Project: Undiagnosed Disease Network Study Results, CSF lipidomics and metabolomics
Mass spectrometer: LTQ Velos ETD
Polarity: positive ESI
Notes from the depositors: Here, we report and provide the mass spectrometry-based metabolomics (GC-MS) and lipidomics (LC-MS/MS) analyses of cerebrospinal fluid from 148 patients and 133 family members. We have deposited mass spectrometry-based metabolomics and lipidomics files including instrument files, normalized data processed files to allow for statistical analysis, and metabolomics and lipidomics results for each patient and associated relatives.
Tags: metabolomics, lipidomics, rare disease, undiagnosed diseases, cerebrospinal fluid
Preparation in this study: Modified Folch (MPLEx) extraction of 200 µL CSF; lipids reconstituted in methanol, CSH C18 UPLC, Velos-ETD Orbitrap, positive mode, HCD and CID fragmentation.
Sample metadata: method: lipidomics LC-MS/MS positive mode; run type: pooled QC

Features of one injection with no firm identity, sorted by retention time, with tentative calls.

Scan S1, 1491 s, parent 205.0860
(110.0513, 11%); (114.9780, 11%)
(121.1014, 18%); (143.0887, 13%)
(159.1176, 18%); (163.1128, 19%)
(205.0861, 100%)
Ion formula probably C12H13O3+. A better scan would help confirm this.

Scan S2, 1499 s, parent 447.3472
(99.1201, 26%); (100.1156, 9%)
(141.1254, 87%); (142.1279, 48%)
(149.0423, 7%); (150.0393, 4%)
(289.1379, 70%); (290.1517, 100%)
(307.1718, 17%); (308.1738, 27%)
Ion formula probably C28H47O4+. Much of the strong signal is not assigned to this ion.

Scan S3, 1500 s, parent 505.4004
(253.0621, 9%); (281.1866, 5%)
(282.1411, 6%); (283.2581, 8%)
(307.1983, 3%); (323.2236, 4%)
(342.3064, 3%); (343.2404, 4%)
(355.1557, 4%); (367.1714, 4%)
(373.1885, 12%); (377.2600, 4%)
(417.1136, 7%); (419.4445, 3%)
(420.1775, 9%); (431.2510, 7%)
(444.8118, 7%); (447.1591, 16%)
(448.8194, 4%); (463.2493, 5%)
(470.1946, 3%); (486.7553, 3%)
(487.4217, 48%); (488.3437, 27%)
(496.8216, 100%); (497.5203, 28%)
Ion formula probably C30H53N2O4+. A better scan would help confirm this. Much of the strong signal is not assigned to this ion.

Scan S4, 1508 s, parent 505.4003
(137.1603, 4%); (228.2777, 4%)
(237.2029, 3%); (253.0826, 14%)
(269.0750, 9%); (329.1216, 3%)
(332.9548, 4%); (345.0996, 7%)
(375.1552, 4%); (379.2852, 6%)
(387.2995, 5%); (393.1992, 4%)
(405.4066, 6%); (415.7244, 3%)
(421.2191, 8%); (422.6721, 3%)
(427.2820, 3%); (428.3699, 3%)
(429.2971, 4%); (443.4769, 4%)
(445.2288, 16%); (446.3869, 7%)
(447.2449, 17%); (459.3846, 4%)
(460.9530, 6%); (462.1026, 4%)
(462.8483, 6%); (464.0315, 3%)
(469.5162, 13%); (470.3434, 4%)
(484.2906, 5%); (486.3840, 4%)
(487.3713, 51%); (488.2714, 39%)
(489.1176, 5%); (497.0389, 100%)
Ion formula probably C30H53N2O4+. A better scan would help confirm this.

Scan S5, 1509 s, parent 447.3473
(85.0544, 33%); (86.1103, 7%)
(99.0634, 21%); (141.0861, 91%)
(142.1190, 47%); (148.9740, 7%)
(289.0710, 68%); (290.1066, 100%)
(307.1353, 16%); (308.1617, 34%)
Ion formula probably C28H47O4+. Much of the strong signal is not assigned to this ion.

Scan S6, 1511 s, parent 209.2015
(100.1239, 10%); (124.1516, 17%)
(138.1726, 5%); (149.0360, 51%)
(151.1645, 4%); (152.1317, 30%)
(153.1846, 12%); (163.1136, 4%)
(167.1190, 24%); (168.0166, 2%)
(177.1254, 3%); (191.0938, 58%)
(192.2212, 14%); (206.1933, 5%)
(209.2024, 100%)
The ion is C13H25N2+. A better scan would help confirm this.

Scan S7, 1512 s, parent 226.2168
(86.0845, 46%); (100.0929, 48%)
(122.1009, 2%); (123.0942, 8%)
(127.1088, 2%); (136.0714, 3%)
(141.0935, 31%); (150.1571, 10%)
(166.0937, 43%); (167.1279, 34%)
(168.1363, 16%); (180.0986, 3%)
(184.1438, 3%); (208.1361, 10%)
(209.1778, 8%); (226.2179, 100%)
Ion formula probably C14H28NO+. A better scan would help confirm this. Much of the strong signal is not assigned to this ion.

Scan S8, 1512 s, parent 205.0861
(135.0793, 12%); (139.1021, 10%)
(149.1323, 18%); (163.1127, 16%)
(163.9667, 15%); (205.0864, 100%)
Ion formula probably C12H13O3+. A better scan would help confirm this.

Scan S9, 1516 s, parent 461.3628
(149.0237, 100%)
Tentatively 1-O-decyl 2-O-(9-methyldecyl) benzene-1,2-dicarboxylate, CCCCCCCCCCOC(=O)c1ccccc1C(=O)OCCCCCCCCC(C)C or a related isomer (C29H48O4, [M+H]+). Confidence 0.52.
Peak assignments: m/z 149.0237 C8H5O3+
Chance of each structure for C29H48O4 [M+H]+: 1-O-decyl 2-O-undecyl benzene-1,2-dicarboxylate, CCCCCCCCCCCOC(=O)c1ccccc1C(=O)OCCCCCCCCCC 25% | CCCCCCCCCCCCCCOC(=O)c1ccccc1C(=O)OC(C(C)C)C(C)C 4% | 2-O-heptan-2-yl 1-O-tetradecyl benzene-1,2-dicarboxylate, CCCCCCCCCCCCCCOC(=O)c1ccccc1C(=O)OC(C)CCCCC 3% | 1-O-decyl 2-O-(9-methyldecyl) benzene-1,2-dicarboxylate, CCCCCCCCCCOC(=O)c1ccccc1C(=O)OCCCCCCCCC(C)C 3% | other 65%

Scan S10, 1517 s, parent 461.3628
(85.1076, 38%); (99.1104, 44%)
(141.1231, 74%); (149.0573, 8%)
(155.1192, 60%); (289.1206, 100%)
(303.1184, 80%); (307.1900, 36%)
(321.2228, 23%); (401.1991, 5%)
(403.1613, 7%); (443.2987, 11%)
The ion is C29H49O4+. A better scan would help confirm this. Much of the strong signal is not assigned to this ion.

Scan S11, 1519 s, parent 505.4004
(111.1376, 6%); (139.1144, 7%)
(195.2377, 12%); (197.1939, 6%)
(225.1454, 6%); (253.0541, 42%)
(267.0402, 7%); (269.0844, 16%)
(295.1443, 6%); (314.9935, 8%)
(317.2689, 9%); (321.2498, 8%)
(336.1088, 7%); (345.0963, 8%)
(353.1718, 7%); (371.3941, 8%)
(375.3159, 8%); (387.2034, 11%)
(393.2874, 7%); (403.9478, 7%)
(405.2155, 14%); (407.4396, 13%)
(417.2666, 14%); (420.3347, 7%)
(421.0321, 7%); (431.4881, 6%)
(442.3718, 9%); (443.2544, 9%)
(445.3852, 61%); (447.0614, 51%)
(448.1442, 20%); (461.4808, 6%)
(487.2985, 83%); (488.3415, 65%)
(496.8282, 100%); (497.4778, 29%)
Likely siloxane background ion. A better scan would help confirm this. Confidence 0.93.

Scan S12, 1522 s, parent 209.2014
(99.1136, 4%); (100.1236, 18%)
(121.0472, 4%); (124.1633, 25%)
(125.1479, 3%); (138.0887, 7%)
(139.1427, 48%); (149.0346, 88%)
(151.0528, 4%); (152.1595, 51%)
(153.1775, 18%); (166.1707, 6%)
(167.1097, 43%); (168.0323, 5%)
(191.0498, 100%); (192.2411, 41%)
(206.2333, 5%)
The ion is C13H25N2+. A better scan would help confirm this.

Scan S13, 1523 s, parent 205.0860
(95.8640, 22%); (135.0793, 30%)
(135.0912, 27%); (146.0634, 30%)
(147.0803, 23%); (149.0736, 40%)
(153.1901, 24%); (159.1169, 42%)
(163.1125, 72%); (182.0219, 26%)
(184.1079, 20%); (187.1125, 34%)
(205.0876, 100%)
Ion formula probably C12H13O3+. A better scan would help confirm this.

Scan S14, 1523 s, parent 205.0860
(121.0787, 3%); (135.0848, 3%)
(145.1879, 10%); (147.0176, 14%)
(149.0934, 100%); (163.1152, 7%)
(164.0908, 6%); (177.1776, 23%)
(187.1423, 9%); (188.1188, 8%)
Ion formula probably C12H13O3+. A better scan would help confirm this. Much of the strong signal is not assigned to this ion.

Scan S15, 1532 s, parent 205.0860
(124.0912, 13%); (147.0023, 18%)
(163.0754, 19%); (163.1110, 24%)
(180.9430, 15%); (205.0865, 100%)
Ion formula probably C12H13O3+.

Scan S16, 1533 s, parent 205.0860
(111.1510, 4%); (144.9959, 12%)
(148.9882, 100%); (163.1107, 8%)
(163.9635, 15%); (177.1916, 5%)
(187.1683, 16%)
Ion formula probably C12H13O3+. A better scan would help confirm this. Much of the strong signal is not assigned to this ion.
